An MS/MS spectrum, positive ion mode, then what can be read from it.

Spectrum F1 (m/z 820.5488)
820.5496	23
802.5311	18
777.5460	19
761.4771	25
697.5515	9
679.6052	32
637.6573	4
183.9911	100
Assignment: Mass differences fit HNCO to 777.5460, C3H9N to 761.4771. No formula scored well. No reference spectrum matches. RT = 2033 s

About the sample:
Organism: Mus musculus
Acquired on: LTQ Orbitrap Velos
Study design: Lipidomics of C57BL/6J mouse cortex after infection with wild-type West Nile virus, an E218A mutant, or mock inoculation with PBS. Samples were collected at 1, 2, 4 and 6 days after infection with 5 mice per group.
Time: 2 days
Extract: MPLEx chloroform/methanol, lipid phase
Method: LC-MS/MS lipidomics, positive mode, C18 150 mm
Material: brain cortex
Treatment: wild-type West Nile virus
Strain: C57BL/6J
Dataset: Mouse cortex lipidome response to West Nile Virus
Tags: omics, lipidomics, WNV
Accession: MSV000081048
